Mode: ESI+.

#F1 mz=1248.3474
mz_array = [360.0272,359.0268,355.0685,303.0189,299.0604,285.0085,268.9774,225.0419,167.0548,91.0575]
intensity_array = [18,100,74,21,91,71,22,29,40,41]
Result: Reads as siloxane background ion. Confidence 0.95. Eluted at 698 s.

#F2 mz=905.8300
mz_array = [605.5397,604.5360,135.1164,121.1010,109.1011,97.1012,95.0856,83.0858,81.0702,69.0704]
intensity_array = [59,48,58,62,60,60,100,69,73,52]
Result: Low-mass fragments fit 135.1164 C10H15+, 109.1011 C8H13+, 97.1012 C7H13+, 95.0856 C7H11+, 83.0858 C6H11+, 81.0702 C6H9+, 69.0704 C5H9+. No confident formula. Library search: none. Eluted at 702 s.

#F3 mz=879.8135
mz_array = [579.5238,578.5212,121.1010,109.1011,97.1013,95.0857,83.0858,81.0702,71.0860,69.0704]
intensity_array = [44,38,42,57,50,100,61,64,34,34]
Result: Best ion formula, uncertain: C54H107N2O6+. Another ion of the same compound would help confirm this. Confidence 0.85. Eluted at 704 s.
Annotated peaks: 69.0704 C5H9+; 71.0860 C5H11+; 81.0702 C6H9+; 83.0858 C6H11+; 95.0857 C7H11+; 97.1013 C7H13+; 109.1011 C8H13+

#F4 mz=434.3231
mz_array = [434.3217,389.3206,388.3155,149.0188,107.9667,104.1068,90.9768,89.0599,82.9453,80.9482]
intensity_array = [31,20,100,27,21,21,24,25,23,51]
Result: Low-mass fragments fit 104.1068 C5H14NO+, 89.0599 C4H9O2+. Possible markers: 104.1068 (choline), 89.0599 (polyethylene glycol unit). No confident formula. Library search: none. Eluted at 704 s.

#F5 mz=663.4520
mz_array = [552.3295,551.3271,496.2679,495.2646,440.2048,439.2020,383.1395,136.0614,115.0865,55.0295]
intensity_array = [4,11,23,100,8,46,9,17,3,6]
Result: [M+H]+ of C42H63O4P, probably Tris(2,4-di-tert-butylphenyl)phosphate, CC(C)(C)c1ccc(OP(=O)(Oc2ccc(C(C)(C)C)cc2C(C)(C)C)Oc2ccc(C(C)(C)C)cc2C(C)(C)C)c(C(C)(C)C)c1. Likely class: Organic phosphoric acids and derivatives. Confidence 0.81. Eluted at 706 s.
Possible structures for C42H63O4P [M+H]+ (probability): Tris(2,4-di-tert-butylphenyl)phosphate, CC(C)(C)c1ccc(OP(=O)(Oc2ccc(C(C)(C)C)cc2C(C)(C)C)Oc2ccc(C(C)(C)C)cc2C(C)(C)C)c(C(C)(C)C)c1 0.81; none of these 0.19
Annotated peaks: 383.1395 C22H24O4P+; 439.2020 C26H32O4P+; 495.2646 C30H40O4P+; 551.3271 C34H48O4P+

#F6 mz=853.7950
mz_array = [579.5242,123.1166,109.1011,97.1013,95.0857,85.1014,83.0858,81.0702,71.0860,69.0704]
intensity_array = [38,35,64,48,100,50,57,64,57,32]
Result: Best ion formula, uncertain: C52H105N2O6+. Another ion of the same compound would help confirm this. Confidence 0.77. Eluted at 707 s.
Annotated peaks: 69.0704 C5H9+; 71.0860 C5H11+; 81.0702 C6H9+; 83.0858 C6H11+; 85.1014 C6H13+; 95.0857 C7H11+; 97.1013 C7H13+; 109.1011 C8H13+

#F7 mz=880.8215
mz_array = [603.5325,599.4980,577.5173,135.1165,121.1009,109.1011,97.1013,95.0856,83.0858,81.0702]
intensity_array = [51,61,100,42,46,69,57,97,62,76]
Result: Best ion formula, uncertain: C55H108NO6+. Eluted at 708 s.

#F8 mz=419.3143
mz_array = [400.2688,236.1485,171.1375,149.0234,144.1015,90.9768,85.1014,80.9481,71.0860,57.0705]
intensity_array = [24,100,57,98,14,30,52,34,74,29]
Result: Low-mass fragments fit 144.1015 C7H14NO2+, 85.1014 C6H13+, 71.0860 C5H11+, 57.0705 C4H9+. No confident formula. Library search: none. Eluted at 708 s.

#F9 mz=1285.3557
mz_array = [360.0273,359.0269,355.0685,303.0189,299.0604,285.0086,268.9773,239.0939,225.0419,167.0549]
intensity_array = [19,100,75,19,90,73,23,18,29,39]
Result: Reads as siloxane background ion. Confidence 0.95. Eluted at 709 s.

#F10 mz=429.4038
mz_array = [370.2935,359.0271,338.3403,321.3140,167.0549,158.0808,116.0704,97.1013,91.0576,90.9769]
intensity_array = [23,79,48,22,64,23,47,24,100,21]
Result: Low-mass fragments fit 158.0808 C7H12NO3+, 116.0704 C5H10NO2+, 97.1013 C7H13+. No confident formula. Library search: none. Eluted at 709 s.

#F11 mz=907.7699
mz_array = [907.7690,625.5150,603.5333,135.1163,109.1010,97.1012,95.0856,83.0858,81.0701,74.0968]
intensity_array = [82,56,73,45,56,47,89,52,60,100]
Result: The ion is C57H104NaO6+. Confidence 0.92. Eluted at 710 s.
Annotated peaks: 81.0701 C6H9+; 83.0858 C6H11+; 95.0856 C7H11+; 97.1012 C7H13+; 109.1010 C8H13+; 135.1163 C10H15+; 625.5150 C39H70NaO4+; 907.7690 C57H104NaO6+ precursor

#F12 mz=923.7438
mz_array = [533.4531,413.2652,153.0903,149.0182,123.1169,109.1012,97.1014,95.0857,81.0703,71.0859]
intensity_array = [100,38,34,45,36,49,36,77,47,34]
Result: The ion is C57H104KO6+. Likely class: Glycerolipids. Another ion of the same compound would help confirm this. Confidence 0.98. Eluted at 711 s.
Annotated peaks: 71.0859 C5H11+; 81.0703 C6H9+; 95.0857 C7H11+; 97.1014 C7H13+; 109.1012 C8H13+; 153.0903 C9H13O2+; 413.2652 C21H42KO5+

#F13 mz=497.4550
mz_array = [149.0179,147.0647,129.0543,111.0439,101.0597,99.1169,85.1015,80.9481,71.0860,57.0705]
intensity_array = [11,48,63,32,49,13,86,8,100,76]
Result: The ion is C31H61O4+. A better scan would help confirm this. Confidence 0.94. Eluted at 711 s.
Annotated peaks: 57.0705 C4H9+; 71.0860 C5H11+; 85.1015 C6H13+; 99.1169 C7H15+; 101.0597 C5H9O2+; 111.0439 C6H7O2+; 129.0543 C6H9O3+; 147.0647 C6H11O4+

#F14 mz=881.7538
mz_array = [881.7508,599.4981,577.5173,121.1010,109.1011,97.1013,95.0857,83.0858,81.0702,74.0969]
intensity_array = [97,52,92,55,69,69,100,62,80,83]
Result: Low-mass fragments fit 109.1011 C8H13+, 97.1013 C7H13+, 95.0857 C7H11+, 83.0858 C6H11+, 81.0702 C6H9+, 74.0969 C4H12N+. No confident formula. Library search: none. Eluted at 712 s.

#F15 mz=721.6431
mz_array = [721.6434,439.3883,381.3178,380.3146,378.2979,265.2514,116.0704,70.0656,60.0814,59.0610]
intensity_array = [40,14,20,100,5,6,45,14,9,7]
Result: Tentative formulas, best first: C44H85N2O5+ (score 0.77, explains 79%). Assuming C44H85N2O5+: peaks explained: 439.3883 C26H51N2O3+, 380.3146 C23H42NO3+, 265.2514 C18H33O+, 116.0704 C5H10NO2+, 70.0656 C4H8N+, 60.0814 C3H10N+, 59.0610 C2H7N2+. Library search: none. Eluted at 712 s.

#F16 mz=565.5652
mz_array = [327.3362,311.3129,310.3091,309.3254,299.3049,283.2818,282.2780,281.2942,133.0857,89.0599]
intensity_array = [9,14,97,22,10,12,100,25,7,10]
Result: [M+H]+ of C36H72N2O2; probably N-[2-(hexadecanoylamino)ethyl]octadecanamide, CCCCCCCCCCCCCCCCCC(=O)NCCNC(=O)CCCCCCCCCCCCCCC or a near isomer. Confidence 0.72. Eluted at 713 s.
Possible structures for C36H72N2O2 [M+H]+ (probability): N-[2-(hexadecanoylamino)ethyl]octadecanamide, CCCCCCCCCCCCCCCCCC(=O)NCCNC(=O)CCCCCCCCCCCCCCC 0.72; none of these 0.28
Annotated peaks: 281.2942 C18H37N2+; 282.2780 C18H36NO+; 299.3049 C18H39N2O+; 309.3254 C20H41N2+; 310.3091 C20H40NO+; 327.3362 C20H43N2O+

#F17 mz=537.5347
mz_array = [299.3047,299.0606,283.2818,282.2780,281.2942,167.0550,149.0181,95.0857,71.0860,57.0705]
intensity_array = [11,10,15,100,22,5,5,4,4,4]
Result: [M+H]+ of C34H68N2O2; a weak lead is N-[2-(hexadecanoylamino)ethyl]hexadecanamide, CCCCCCCCCCCCCCCC(=O)NCCNC(=O)CCCCCCCCCCCCCCC or something close to it. Likely class: Fatty Acyls. Confidence 0.65. Eluted at 715 s.
Possible structures for C34H68N2O2 [M+H]+ (probability): N-[2-(hexadecanoylamino)ethyl]hexadecanamide, CCCCCCCCCCCCCCCC(=O)NCCNC(=O)CCCCCCCCCCCCCCC 0.65; none of these 0.35
Annotated peaks: 71.0860 C5H11+; 281.2942 C18H37N2+; 282.2780 C18H36NO+; 299.3047 C18H39N2O+

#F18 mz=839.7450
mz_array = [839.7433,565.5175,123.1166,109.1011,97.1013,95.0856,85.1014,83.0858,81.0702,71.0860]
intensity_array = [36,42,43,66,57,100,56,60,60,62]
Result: Best ion formula, uncertain: C53H100NaO5+. Eluted at 716 s.
Annotated peaks: 71.0860 C5H11+; 81.0702 C6H9+; 83.0858 C6H11+; 85.1014 C6H13+; 95.0856 C7H11+; 97.1013 C7H13+; 109.1011 C8H13+; 839.7433 C53H100NaO5+ precursor

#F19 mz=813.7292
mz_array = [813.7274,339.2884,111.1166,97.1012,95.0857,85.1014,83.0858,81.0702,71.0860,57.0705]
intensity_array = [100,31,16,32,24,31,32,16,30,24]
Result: Low-mass fragments fit 111.1166 C8H15+, 97.1012 C7H13+, 95.0857 C7H11+, 85.1014 C6H13+, 83.0858 C6H11+, 81.0702 C6H9+, 71.0860 C5H11+, 57.0705 C4H9+. No confident formula. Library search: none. Eluted at 717 s.

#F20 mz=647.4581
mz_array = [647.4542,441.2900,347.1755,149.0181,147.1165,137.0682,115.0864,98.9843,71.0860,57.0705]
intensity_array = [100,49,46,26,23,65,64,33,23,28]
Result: Low-mass fragments fit 147.1165 C11H15+, 115.0864 C5H11N2O+, 71.0860 C5H11+, 57.0705 C4H9+. No confident formula. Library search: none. Eluted at 718 s.

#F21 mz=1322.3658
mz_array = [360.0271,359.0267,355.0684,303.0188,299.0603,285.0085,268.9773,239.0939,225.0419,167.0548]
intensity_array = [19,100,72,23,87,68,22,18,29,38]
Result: Reads as siloxane background ion. Confidence 0.95. Eluted at 719 s.

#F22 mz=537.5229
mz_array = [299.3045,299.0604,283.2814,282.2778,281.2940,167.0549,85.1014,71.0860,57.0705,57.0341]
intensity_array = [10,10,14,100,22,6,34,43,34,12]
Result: Low-mass fragments fit 85.1014 C6H13+, 71.0860 C5H11+, 57.0705 C4H9+, 57.0341 C3H5O+. No confident formula. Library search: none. Eluted at 726 s.

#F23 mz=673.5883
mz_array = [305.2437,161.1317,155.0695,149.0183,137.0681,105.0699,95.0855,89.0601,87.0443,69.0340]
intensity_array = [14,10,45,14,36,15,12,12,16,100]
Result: Low-mass fragments fit 161.1317 C12H17+, 105.0699 C8H9+, 95.0855 C7H11+, 89.0601 C4H9O2+, 87.0443 C4H7O2+, 69.0340 C4H5O+. No confident formula. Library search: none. Eluted at 729 s.

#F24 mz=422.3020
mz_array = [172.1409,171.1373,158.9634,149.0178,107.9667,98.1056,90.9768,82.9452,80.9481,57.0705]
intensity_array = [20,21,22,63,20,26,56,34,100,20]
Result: Low-mass fragments fit 57.0705 C4H9+. No confident formula. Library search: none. Eluted at 730 s.

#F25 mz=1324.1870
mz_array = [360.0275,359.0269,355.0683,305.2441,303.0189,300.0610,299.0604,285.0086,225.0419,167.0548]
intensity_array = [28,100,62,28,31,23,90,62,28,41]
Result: Reads as siloxane background ion. Confidence 0.95. Eluted at 730 s.

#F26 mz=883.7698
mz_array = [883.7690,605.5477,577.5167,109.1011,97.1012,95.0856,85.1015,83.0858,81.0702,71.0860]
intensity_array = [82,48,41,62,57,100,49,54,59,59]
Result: C55H104NaO6+; most likely C55H104O6 as [M+Na]+. No structure assigned. Confidence 0.86. Eluted at 731 s.
Annotated peaks: 71.0860 C5H11+; 81.0702 C6H9+; 83.0858 C6H11+; 85.1015 C6H13+; 95.0856 C7H11+; 97.1012 C7H13+; 109.1011 C8H13+; 883.7690 C55H104NaO6+ precursor

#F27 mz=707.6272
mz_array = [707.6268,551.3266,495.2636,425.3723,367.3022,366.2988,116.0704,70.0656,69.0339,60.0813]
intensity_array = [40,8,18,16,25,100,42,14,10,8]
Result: Tentative formulas, best first: C43H83N2O5+ (score 0.69, explains 71%). Assuming C43H83N2O5+: fragments: 425.3723 C25H49N2O3+, 366.2988 C22H40NO3+, 116.0704 C5H10NO2+, 70.0656 C4H8N+, 69.0339 C4H5O+, 60.0813 C3H10N+. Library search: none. Eluted at 732 s.

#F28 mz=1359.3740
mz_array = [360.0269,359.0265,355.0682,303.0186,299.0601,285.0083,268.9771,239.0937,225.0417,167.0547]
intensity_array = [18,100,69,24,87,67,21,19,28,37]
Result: Reads as siloxane background ion. Confidence 0.95. Eluted at 732 s.

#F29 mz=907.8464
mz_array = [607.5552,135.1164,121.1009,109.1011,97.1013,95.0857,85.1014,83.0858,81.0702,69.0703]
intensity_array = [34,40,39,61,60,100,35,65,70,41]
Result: Low-mass fragments fit 135.1164 C10H15+, 109.1011 C8H13+, 97.1013 C7H13+, 95.0857 C7H11+, 85.1014 C6H13+, 83.0858 C6H11+, 81.0702 C6H9+, 69.0703 C5H9+. No confident formula. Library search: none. Eluted at 734 s.

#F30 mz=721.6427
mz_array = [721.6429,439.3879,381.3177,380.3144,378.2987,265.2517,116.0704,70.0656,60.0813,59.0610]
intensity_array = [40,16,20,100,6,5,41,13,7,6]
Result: Tentative formulas, best first: C44H85N2O5+ (score 0.78, explains 83%). Assuming C44H85N2O5+: peaks explained: 439.3879 C26H51N2O3+, 380.3144 C23H42NO3+, 378.2987 C23H40NO3+, 265.2517 C18H33O+, 116.0704 C5H10NO2+, 70.0656 C4H8N+, 60.0813 C3H10N+, 59.0610 C2H7N2+. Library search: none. Eluted at 735 s.

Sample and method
Species: Mus musculus
Instrument: Q Exactive Plus
Treatment: acetamiprid
Strain: Neuro-2a
Material: cells
Project: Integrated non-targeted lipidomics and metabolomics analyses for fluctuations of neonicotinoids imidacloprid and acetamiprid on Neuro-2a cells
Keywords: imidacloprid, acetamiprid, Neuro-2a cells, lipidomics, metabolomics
